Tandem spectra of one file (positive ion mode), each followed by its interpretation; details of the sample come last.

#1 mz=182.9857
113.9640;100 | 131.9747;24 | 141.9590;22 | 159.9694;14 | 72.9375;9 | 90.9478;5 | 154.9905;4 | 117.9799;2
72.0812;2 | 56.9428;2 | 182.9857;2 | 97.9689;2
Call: Likely inorganic or metal-containing ion. Retention time: 6.0 min.

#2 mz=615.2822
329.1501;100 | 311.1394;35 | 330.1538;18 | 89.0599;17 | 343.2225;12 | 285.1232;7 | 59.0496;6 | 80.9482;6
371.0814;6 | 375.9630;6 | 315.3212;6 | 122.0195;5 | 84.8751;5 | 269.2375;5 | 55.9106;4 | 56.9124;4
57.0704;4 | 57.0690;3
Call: Small ions: 89.0599 C4H9O2+, 59.0496 C3H7O+. Candidate ion formulas, none certain: C34H39N4O7+ (65% of fragment height). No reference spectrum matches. Retention time: 6.0 min.

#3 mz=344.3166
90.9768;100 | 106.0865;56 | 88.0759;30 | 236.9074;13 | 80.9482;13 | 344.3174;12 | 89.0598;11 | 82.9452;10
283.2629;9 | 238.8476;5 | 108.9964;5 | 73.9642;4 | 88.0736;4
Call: Ion formula C20H42NO3+; adduct and structure open. Much of the strong signal is not assigned to this ion. Retention time: 6.1 min.

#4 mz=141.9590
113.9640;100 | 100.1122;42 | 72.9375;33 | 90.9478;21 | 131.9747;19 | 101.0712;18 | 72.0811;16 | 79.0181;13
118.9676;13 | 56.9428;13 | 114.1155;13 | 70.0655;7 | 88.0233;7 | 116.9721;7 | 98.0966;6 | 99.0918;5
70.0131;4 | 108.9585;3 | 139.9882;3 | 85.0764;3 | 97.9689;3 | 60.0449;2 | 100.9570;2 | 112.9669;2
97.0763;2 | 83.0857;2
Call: Likely inorganic or metal-containing ion. A better scan would help confirm this. Retention time: 6.1 min.

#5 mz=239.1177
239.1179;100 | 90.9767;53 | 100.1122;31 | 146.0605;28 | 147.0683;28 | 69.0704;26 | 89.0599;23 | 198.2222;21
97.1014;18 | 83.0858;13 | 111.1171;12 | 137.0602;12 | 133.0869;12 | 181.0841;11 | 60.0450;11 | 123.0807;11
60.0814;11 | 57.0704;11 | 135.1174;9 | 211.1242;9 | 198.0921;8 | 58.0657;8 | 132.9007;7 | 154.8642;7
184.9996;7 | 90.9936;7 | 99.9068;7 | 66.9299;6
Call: Tentative composition C15H15N2O+. This spectrum alone may not be enough to confirm it. Retention time: 6.1 min.

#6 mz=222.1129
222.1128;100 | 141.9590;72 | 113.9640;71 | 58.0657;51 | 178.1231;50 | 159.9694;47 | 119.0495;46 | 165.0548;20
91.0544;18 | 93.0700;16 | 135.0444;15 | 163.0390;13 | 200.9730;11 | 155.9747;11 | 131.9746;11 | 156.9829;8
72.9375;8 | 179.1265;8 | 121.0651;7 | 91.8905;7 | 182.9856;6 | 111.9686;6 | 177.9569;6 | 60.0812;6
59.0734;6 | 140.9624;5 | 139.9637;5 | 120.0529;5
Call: Tentative composition C12H16NO3+. Retention time: 6.1 min.

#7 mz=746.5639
89.0599;100 (C4H9O2+) | 133.0864;55 (C6H13O3+) | 177.1126;13 (C8H17O4+) | 87.0442;6 (C4H7O2+) | 59.0497;6 (C3H7O+) | 90.0635;4 | 221.1384;4 (C10H21O5+) | 134.0895;4
574.4584;4 | 375.8774;4 | 381.0739;4 | 198.9475;4 | 732.6545;4 | 379.3794;4 | 708.8054;4 | 268.8948;3
299.8658;3 | 91.8905;3 | 141.0601;3 | 60.9728;3 | 66.0578;3 | 60.9376;2 | 53.9027;2
Call: Likely formula C37H76O13 ([M+NH4]+, ion C37H80NO13+). Retention time: 6.1 min.
Ranked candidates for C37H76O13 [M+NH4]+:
  46% CCCCCCCCCCCCCOCCOCCOCCOCCOCCOCCOCCOCCOCCOCCOCCOCCO
  4% CC(C)CCCCCCCCCCOCCOCCOCCOCCOCCOCCOCCOCCOCCOCCOCCOCCO
  50% none of these

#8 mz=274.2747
274.2744;100 (C16H36NO2+ precursor) | 59.0496;20 (C3H7O+) | 57.0705;12 (C4H9+) | 71.0860;11 (C5H11+) | 91.8915;10 | 85.1015;10 (C6H13+ (loss of C10H23NO2)) | 80.9482;9 | 90.9769;7
70.0656;4 (C4H8N+) | 256.2641;4 (C16H34NO+ (loss of H2O)) | 95.0858;4 (C7H11+ (loss of C9H25NO2)) | 146.1389;3 | 104.8934;3 | 202.0287;3 | 118.0082;3 | 65.0496;3
112.8456;3 | 55.9808;2
Call: Ion formula C16H36NO2+; adduct and structure open. A better scan would help confirm this. Retention time: 6.2 min.
Ranked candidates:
  30% Palmitic acid, CCCCCCCCCCCCCCCC(=O)O as [M+NH4]+
  13% Lauryldiethanolamine, CCCCCCCCCCCCN(CCO)CCO as [M+H]+
  57% none of these

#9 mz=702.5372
89.0599;100 (C4H9O2+) | 133.0864;64 (C6H13O3+) | 177.1125;16 (C8H17O4+) | 226.9517;11 | 87.0444;9 (C4H7O2+) | 90.9768;7 | 134.0898;5 | 91.8913;5
59.0497;5 (C3H7O+) | 90.0632;4 | 131.0707;4 (C6H11O3+) | 586.5612;3 | 158.9646;3 | 283.1758;3 | 277.3220;3 | 472.6582;3
487.1224;2 | 562.6315;2
Call: Tentatively CCCCCCCCCCCCCOCCOCCOCCOCCOCCOCCOCCOCCOCCOCCOCCO or a related isomer (C35H72O12, [M+NH4]+). Retention time: 6.2 min.
Ranked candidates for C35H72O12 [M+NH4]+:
  59% CCCCCCCCCCCCCOCCOCCOCCOCCOCCOCCOCCOCCOCCOCCOCCO
  41% none of these

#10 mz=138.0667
111.0556;100 (C5H7N2O+ (loss of HCN)) | 138.0667;52 (C6H8N3O+ precursor) | 113.9640;17 | 97.0398;15 (C4H5N2O+ (loss of C2H3N)) | 70.0291;12 (C3H4NO+ (loss of C3H4N2)) | 72.9375;7 | 69.0451;7 (C3H5N2+ (loss of C3H3NO)) | 116.9723;6
112.0590;5 | 121.0398;5 (C6H5N2O+ (loss of NH3)) | 131.9746;5 | 74.0967;4 | 98.0965;4 | 56.9427;4 | 111.0920;2 | 111.9686;2
97.0763;2 | 98.9614;2
Call: Tentative composition C6H8N3O+. This spectrum alone may not be enough to confirm it. Retention time: 6.2 min.

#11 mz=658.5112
89.0599;100 (C4H9O2+) | 133.0864;53 (C6H13O3+) | 177.1126;15 (C8H17O4+) | 59.0497;9 (C3H7O+) | 87.0442;7 (C4H7O2+) | 459.2812;4 | 134.0897;3 | 91.8905;3
90.0633;3 | 57.0704;2 | 131.0707;2
Call: Likely formula C33H68O11 ([M+NH4]+, ion C33H72NO11+). Retention time: 6.2 min.
Ranked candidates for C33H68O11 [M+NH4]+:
  23% C13-Alcohol-10-ethoxylate, CCCCCCCCCCCCCOCCOCCOCCOCCOCCOCCOCCOCCOCCOCCO
  20% CCCCCCCCCCCC(C)OCCOCCOCCOCCOCCOCCOCCOCCOCCOCCO
  5% CC(C)CCCCCCCCCCOCCOCCOCCOCCOCCOCCOCCOCCOCCOCCO
  52% none of these

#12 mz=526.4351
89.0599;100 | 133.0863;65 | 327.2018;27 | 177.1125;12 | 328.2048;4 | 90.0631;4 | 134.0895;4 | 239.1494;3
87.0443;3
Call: Small ions: 133.0863 C6H13O3+, 89.0599 C4H9O2+. No confident formula. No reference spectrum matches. Retention time: 6.2 min.

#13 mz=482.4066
89.0599;100 | 133.0863;57 | 283.1755;39 (C12H27O7+ (loss of C13H29N)) | 177.1125;13 | 284.1788;6 | 90.0632;4 | 134.0897;3 | 239.1492;3
195.1233;2
Call: Likely formula C25H52O7 ([M+NH4]+, ion C25H56NO7+). Retention time: 6.3 min.
Ranked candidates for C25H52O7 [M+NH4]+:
  27% CCCCCCCCCCCCCOCCOCCOCCOCCOCCOCCO
  8% CCCCCCCCCCCC(C)OCCOCCOCCOCCOCCOCCO (in silico)
  65% none of these

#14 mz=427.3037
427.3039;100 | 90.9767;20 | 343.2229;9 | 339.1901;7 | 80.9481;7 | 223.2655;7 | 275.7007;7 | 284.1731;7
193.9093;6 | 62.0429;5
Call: Tentative composition C20H39N6O4+. Retention time: 6.3 min.

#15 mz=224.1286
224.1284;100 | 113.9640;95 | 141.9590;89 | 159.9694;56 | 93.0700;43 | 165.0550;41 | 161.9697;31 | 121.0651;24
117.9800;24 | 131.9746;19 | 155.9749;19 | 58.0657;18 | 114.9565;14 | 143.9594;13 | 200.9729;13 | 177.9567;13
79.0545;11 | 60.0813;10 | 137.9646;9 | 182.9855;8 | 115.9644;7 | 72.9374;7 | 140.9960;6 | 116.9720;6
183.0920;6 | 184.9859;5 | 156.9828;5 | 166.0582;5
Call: Ion formula C12H18NO3+; adduct and structure open. A better scan would help confirm this. Much of the strong signal is not assigned to this ion. Retention time: 6.3 min.

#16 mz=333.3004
89.0599;100 | 151.0968;69 (C6H15O4+ (loss of C13H26)) | 133.0865;17 | 128.9539;8 | 80.9481;6 | 152.1001;5 | 90.0633;5 | 107.0706;4 (C4H11O3+)
90.9767;4 | 95.0857;3 | 228.0453;2 | 134.0896;2 | 316.0449;2 | 316.9765;2 | 152.8289;2
Call: [M+H]+ of C19H40O4; probably 2-[2-(2-tridecoxyethoxy)ethoxy]ethanol, CCCCCCCCCCCCCOCCOCCOCCO or a near isomer. Retention time: 6.3 min.
Ranked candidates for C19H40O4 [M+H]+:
  70% 2-[2-(2-tridecoxyethoxy)ethoxy]ethanol, CCCCCCCCCCCCCOCCOCCOCCO
  30% none of these

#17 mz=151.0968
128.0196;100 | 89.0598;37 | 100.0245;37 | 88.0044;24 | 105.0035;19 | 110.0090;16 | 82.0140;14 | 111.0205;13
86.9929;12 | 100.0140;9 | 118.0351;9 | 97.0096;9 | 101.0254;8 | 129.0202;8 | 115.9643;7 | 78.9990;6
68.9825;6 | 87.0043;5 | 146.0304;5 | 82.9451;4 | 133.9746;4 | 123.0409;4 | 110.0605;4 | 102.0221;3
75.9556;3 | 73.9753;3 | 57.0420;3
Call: Ion formula C6H15O4+; adduct and structure open. Much of the strong signal is not assigned to this ion. Retention time: 6.4 min.

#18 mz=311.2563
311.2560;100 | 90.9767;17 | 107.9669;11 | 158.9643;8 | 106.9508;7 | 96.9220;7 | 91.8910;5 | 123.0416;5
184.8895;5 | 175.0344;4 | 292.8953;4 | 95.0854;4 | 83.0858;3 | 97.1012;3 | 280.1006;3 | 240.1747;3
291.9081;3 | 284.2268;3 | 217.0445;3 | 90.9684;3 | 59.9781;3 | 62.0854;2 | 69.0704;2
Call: Ion formula C17H36NaO3+; adduct and structure open. Another ion of the same compound would help confirm this. Retention time: 6.4 min.

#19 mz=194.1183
194.1182;100 (C11H16NO2+ precursor) | 135.0444;44 (C8H7O2+ (loss of C3H9N)) | 135.1172;44 (C10H15+ (loss of CHNO2)) | 58.0656;17 (C3H8N+ (loss of C8H8O2)) | 89.0599;16 | 136.1206;6 | 93.0700;6 (C7H9+ (loss of C4H7NO2)) | 172.9779;5
136.0479;5 | 60.0448;5 (C2H6NO+ (loss of C9H10O)) | 130.0173;4 | 149.9617;4 | 133.0861;4 | 131.9512;3 | 152.1436;3 | 113.9639;3
107.0856;3 (C8H11+ (loss of C3H5NO2)) | 126.9726;3 | 91.8914;2 | 99.0553;2 | 107.0493;2 (C7H7O+ (loss of C4H9NO)) | 131.9739;2 | 125.9646;2 | 99.8605;2
95.0858;2 (C7H11+ (loss of C4H5NO2)) | 50.9492;2
Call: Tentative composition C11H16NO2+. Retention time: 6.4 min.
Ranked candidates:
  30% (3-carboxyphenyl)methyl-trimethylazanium, C[N+](C)(C)Cc1cccc(C(=O)O)c1 as [M]+
  17% (4-carboxyphenyl)methyl-trimethylazanium, C[N+](C)(C)Cc1ccc(C(=O)O)cc1 as [M]+
  7% 1,3-Benzodioxolylbutanamine, CCC(N)Cc1ccc2c(c1)OCO2 as [M+H]+
  46% none of these

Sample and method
Source: Homo sapiens
MS platform: Q Exactive
Material: serum
Study: U19 T1000 Serum Untargeted Metabolomics
